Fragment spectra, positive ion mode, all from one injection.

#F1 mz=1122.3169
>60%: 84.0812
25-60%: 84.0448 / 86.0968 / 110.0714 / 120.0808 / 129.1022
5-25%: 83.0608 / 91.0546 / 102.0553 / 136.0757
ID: Low-mass fragments fit 120.0808 C8H10N+, 110.0714 C5H8N3+, 102.0553 C4H8NO2+, 91.0546 C7H7+, 86.0968 C5H12N+, 84.0812 C5H10N+, 84.0448 C4H6NO+, 83.0608 C4H7N2+. Retention time: 6.0 min.

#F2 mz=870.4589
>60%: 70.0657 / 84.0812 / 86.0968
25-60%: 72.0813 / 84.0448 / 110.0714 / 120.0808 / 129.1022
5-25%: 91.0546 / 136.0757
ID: Low-mass fragments fit 120.0808 C8H10N+, 110.0714 C5H8N3+, 91.0546 C7H7+, 86.0968 C5H12N+, 84.0812 C5H10N+, 84.0448 C4H6NO+, 72.0813 C4H10N+, 70.0657 C4H8N+. Retention time: 5.8 min.

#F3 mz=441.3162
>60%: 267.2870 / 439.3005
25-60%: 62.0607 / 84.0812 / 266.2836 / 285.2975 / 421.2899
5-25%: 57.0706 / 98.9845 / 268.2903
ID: Low-mass fragments fit 84.0812 C5H10N+, 62.0607 C2H8NO+, 57.0706 C4H9+. Retention time: 2.9 min.

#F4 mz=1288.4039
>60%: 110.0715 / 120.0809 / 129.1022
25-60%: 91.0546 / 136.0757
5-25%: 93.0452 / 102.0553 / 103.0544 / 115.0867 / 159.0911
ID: Low-mass fragments fit 159.0911 C10H11N2+, 120.0809 C8H10N+, 115.0867 C5H11N2O+, 103.0544 C8H7+, 102.0553 C4H8NO2+, 93.0452 C5H5N2+, 91.0546 C7H7+. Retention time: 6.0 min.

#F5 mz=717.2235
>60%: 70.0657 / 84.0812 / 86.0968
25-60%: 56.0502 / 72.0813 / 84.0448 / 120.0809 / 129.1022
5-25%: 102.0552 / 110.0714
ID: Low-mass fragments fit 120.0809 C8H10N+, 110.0714 C5H8N3+, 102.0552 C4H8NO2+, 86.0968 C5H12N+, 84.0812 C5H10N+, 84.0448 C4H6NO+, 72.0813 C4H10N+, 70.0657 C4H8N+, 56.0502 C3H6N+. Retention time: 6.1 min.

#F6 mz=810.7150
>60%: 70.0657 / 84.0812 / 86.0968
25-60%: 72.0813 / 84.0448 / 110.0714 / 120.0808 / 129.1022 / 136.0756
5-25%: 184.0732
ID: Low-mass fragments fit 120.0808 C8H10N+, 110.0714 C5H8N3+, 86.0968 C5H12N+, 84.0812 C5H10N+, 84.0448 C4H6NO+, 72.0813 C4H10N+, 70.0657 C4H8N+. Retention time: 6.0 min.

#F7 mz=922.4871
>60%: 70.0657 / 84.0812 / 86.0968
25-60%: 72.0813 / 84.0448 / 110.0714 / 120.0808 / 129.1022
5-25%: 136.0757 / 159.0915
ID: Low-mass fragments fit 159.0915 C10H11N2+, 120.0808 C8H10N+, 110.0714 C5H8N3+, 86.0968 C5H12N+, 84.0812 C5H10N+, 84.0448 C4H6NO+, 72.0813 C4H10N+, 70.0657 C4H8N+. Retention time: 5.9 min.

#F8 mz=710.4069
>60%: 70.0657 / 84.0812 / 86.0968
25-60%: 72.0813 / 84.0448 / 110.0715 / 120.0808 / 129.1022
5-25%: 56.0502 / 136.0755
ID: Low-mass fragments fit 120.0808 C8H10N+, 86.0968 C5H12N+, 84.0812 C5H10N+, 84.0448 C4H6NO+, 72.0813 C4H10N+, 70.0657 C4H8N+, 56.0502 C3H6N+. Retention time: 5.9 min.

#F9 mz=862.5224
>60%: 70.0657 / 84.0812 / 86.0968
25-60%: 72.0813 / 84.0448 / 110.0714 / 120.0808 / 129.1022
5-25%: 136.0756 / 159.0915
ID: Low-mass fragments fit 159.0915 C10H11N2+, 120.0808 C8H10N+, 110.0714 C5H8N3+, 86.0968 C5H12N+, 84.0812 C5H10N+, 84.0448 C4H6NO+, 72.0813 C4H10N+, 70.0657 C4H8N+. Retention time: 6.0 min.

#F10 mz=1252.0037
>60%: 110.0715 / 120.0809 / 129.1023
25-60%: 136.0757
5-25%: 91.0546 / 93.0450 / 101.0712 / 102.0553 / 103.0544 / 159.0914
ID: Low-mass fragments fit 159.0914 C10H11N2+, 120.0809 C8H10N+, 103.0544 C8H7+, 102.0553 C4H8NO2+, 101.0712 C4H9N2O+, 93.0450 C5H5N2+, 91.0546 C7H7+. Retention time: 5.9 min.

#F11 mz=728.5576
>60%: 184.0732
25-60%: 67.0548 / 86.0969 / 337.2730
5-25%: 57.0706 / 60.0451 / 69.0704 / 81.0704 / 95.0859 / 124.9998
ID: Ion formula probably C41H79NO7P+. Estimated probability 0.84. Retention time: 4.5 min.
Peak assignments: 57.0706 C4H9+; 60.0451 C2H6NO+; 67.0548 C5H7+; 69.0704 C5H9+; 81.0704 C6H9+; 86.0969 C5H12N+; 95.0859 C7H11+; 124.9998 C2H6O4P+; 184.0732 C5H15NO4P+; 337.2730 C21H37O3+

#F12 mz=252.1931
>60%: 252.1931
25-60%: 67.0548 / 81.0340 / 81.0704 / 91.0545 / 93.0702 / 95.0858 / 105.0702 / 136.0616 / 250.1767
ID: Ion C13H27NNaO2+, likely [M+Na]+ of C13H27NO2; structure open. Likely class: Fatty Acyls. This ion alone may not settle the call. Estimated probability 0.76. Retention time: 2.7 min.
Peak assignments: 67.0548 C5H7+; 81.0340 C5H5O+; 81.0704 C6H9+; 91.0545 C7H7+; 93.0702 C7H9+; 95.0858 C7H11+; 105.0702 C8H9+; 252.1931 C13H27NNaO2+ precursor

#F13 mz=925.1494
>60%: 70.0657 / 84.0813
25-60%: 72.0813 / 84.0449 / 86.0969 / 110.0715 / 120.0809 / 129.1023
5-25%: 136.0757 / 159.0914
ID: Low-mass fragments fit 159.0914 C10H11N2+, 120.0809 C8H10N+, 86.0969 C5H12N+, 84.0813 C5H10N+, 84.0449 C4H6NO+, 72.0813 C4H10N+, 70.0657 C4H8N+. Retention time: 5.9 min.

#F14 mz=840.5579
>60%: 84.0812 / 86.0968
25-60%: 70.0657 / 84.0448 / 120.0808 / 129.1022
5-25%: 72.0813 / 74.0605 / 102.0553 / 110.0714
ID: Low-mass fragments fit 120.0808 C8H10N+, 110.0714 C5H8N3+, 102.0553 C4H8NO2+, 86.0968 C5H12N+, 84.0812 C5H10N+, 84.0448 C4H6NO+, 74.0605 C3H8NO+, 72.0813 C4H10N+, 70.0657 C4H8N+. Retention time: 6.2 min.

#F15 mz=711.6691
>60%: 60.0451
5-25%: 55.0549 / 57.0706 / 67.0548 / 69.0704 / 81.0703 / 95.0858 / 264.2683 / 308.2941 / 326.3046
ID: Ion formula probably C44H88NO5+. The selected precursor is its M+1 isotope peak. Estimated probability 0.59. Retention time: 5.2 min.

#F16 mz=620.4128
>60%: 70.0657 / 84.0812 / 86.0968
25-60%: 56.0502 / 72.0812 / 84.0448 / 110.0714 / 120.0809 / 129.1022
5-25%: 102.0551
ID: Low-mass fragments fit 120.0809 C8H10N+, 110.0714 C5H8N3+, 102.0551 C4H8NO2+, 86.0968 C5H12N+, 84.0812 C5H10N+, 84.0448 C4H6NO+, 72.0812 C4H10N+, 70.0657 C4H8N+, 56.0502 C3H6N+. Retention time: 6.0 min.

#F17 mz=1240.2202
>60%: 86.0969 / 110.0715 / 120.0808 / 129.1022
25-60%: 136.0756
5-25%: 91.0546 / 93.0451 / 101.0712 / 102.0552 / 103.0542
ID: Low-mass fragments fit 120.0808 C8H10N+, 103.0542 C8H7+, 102.0552 C4H8NO2+, 101.0712 C4H9N2O+, 93.0451 C5H5N2+, 91.0546 C7H7+, 86.0969 C5H12N+. Retention time: 6.0 min.

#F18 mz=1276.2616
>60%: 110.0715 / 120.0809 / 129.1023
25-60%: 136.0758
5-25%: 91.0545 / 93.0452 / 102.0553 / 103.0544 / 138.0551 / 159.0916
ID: Low-mass fragments fit 159.0916 C10H11N2+, 120.0809 C8H10N+, 103.0544 C8H7+, 102.0553 C4H8NO2+, 93.0452 C5H5N2+, 91.0545 C7H7+. Retention time: 5.9 min.

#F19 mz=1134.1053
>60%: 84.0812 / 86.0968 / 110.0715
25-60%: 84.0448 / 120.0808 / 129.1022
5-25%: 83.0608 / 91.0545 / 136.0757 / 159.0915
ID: Low-mass fragments fit 159.0915 C10H11N2+, 120.0808 C8H10N+, 91.0545 C7H7+, 86.0968 C5H12N+, 84.0812 C5H10N+, 84.0448 C4H6NO+, 83.0608 C4H7N2+. Retention time: 6.0 min.

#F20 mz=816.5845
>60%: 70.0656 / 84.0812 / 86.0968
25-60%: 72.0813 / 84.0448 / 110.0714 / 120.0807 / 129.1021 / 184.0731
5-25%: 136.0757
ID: Low-mass fragments fit 120.0807 C8H10N+, 110.0714 C5H8N3+, 86.0968 C5H12N+, 84.0812 C5H10N+, 84.0448 C4H6NO+, 72.0813 C4H10N+, 70.0656 C4H8N+. Retention time: 6.1 min.

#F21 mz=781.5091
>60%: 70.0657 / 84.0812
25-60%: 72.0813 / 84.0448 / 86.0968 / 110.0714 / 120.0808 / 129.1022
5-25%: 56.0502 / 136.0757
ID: Low-mass fragments fit 120.0808 C8H10N+, 110.0714 C5H8N3+, 86.0968 C5H12N+, 84.0812 C5H10N+, 84.0448 C4H6NO+, 72.0813 C4H10N+, 70.0657 C4H8N+, 56.0502 C3H6N+. Retention time: 6.0 min.

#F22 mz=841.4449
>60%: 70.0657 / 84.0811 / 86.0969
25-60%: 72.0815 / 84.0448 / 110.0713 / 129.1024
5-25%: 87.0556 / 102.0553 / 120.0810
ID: Low-mass fragments fit 120.0810 C8H10N+, 110.0713 C5H8N3+, 102.0553 C4H8NO2+, 87.0556 C3H7N2O+, 86.0969 C5H12N+, 84.0811 C5H10N+, 84.0448 C4H6NO+, 72.0815 C4H10N+, 70.0657 C4H8N+. Retention time: 6.2 min.

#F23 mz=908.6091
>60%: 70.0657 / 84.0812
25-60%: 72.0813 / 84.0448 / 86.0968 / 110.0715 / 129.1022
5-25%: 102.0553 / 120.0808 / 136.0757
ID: Low-mass fragments fit 120.0808 C8H10N+, 102.0553 C4H8NO2+, 86.0968 C5H12N+, 84.0812 C5H10N+, 84.0448 C4H6NO+, 72.0813 C4H10N+, 70.0657 C4H8N+. Retention time: 6.1 min.

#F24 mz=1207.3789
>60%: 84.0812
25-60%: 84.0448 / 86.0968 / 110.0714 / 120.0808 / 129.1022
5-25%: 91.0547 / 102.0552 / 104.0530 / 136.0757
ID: Low-mass fragments fit 120.0808 C8H10N+, 110.0714 C5H8N3+, 102.0552 C4H8NO2+, 91.0547 C7H7+, 86.0968 C5H12N+, 84.0812 C5H10N+, 84.0448 C4H6NO+. Retention time: 6.1 min.

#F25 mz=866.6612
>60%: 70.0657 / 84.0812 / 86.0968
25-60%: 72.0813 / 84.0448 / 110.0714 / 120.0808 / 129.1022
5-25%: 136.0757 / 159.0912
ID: Low-mass fragments fit 159.0912 C10H11N2+, 120.0808 C8H10N+, 110.0714 C5H8N3+, 86.0968 C5H12N+, 84.0812 C5H10N+, 84.0448 C4H6NO+, 72.0813 C4H10N+, 70.0657 C4H8N+. Retention time: 6.0 min.

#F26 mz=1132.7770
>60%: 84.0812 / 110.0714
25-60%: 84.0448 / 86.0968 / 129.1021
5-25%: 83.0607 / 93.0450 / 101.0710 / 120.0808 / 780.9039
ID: Low-mass fragments fit 120.0808 C8H10N+, 110.0714 C5H8N3+, 101.0710 C4H9N2O+, 93.0450 C5H5N2+, 86.0968 C5H12N+, 84.0812 C5H10N+, 84.0448 C4H6NO+, 83.0607 C4H7N2+. Retention time: 6.2 min.

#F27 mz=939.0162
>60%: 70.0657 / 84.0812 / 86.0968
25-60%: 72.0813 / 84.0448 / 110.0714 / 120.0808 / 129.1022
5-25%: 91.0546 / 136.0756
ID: Low-mass fragments fit 120.0808 C8H10N+, 110.0714 C5H8N3+, 91.0546 C7H7+, 86.0968 C5H12N+, 84.0812 C5H10N+, 84.0448 C4H6NO+, 72.0813 C4H10N+, 70.0657 C4H8N+. Retention time: 5.8 min.

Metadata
Organism or sample type: Mus musculus
Instrument: Q Exactive Plus
Time: 17 days after infection
Material: oesophagus
Health: acute Chagas disease
Treatment: infected, carnitine
Method: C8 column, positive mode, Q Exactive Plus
Strain: C3H/HeJ
Project: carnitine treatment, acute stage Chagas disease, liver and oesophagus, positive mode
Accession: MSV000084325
